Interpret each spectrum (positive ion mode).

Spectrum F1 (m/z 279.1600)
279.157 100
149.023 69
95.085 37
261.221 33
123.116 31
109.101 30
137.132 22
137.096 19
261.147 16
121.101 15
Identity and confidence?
Fragments with one fitting formula: 137.132 C10H17+, 137.096 C9H13O+, 123.116 C9H15+, 121.101 C9H13+, 109.101 C8H13+, 95.085 C7H11+. Formula: undetermined. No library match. Elutes at 375 s.

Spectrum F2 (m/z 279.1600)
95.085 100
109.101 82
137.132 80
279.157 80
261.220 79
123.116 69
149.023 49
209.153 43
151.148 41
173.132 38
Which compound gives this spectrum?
Formula candidates: C13H27O4S+ (score 0.67, explains 81%). Top candidate: [M+H]+ of C13H26O4S. Assuming C13H27O4S+: assigned ions: 209.153 C13H21O2+, 173.132 C13H17+, 151.148 C11H19+, 137.132 C10H17+, 123.116 C9H15+, 109.101 C8H13+, 95.085 C7H11+. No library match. Elutes at 502 s.

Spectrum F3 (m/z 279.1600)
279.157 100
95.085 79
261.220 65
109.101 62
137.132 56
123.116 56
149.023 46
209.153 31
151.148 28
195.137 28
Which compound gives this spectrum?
Fragments with one fitting formula: 151.148 C11H19+, 137.132 C10H17+, 123.116 C9H15+, 109.101 C8H13+, 95.085 C7H11+. Formula: undetermined. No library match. Elutes at 556 s.

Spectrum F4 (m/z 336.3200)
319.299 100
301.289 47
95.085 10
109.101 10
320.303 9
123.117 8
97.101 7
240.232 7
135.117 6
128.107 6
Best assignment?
Fragments with one fitting formula: 135.117 C10H15+, 128.107 C7H14NO+, 123.117 C9H15+, 109.101 C8H13+, 97.101 C7H13+, 95.085 C7H11+. Formula: undetermined. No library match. Elutes at 708 s.

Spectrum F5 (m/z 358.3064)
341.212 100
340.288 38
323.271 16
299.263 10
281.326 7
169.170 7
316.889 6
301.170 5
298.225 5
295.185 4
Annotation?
Ion formula C22H41NNaO+; adduct and structure open. This ion alone may not settle the call. Some main peaks are unassigned, so the spectrum may be mixed. Elutes at 714 s.

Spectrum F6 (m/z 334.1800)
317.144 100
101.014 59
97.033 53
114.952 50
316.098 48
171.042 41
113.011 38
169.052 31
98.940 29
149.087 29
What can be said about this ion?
Formula: undetermined. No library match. Elutes at 842 s.

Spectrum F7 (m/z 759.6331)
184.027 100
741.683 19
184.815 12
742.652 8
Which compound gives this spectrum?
Likely formula C43H87N2O6P ([M+H]+, ion C43H88N2O6P+). Class: Sphingolipids. Confidence 0.78. Elutes at 1305 s.
Annotated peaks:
- 184.027 C8H9O3P+•

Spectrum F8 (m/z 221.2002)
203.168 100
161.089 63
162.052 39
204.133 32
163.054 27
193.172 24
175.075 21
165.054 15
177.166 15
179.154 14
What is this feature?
Losses from the precursor: C3H6 to 179.154. Formula: undetermined. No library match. Elutes at 1565 s.

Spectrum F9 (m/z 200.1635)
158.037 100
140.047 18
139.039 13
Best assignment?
Ion formula C11H22NO2+; adduct and structure open. Some main peaks are unassigned, so the spectrum may be mixed. Elutes at 1774 s.

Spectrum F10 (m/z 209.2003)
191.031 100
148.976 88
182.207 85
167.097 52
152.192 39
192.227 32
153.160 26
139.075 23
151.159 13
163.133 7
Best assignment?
Formula: undetermined. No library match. Elutes at 2024 s.

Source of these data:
Species: Homo sapiens
Mass spectrometer: LTQ Velos ETD
Material: blood plasma
Clinical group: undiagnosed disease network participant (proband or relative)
Method: LC-MS/MS lipidomics positive mode
Study: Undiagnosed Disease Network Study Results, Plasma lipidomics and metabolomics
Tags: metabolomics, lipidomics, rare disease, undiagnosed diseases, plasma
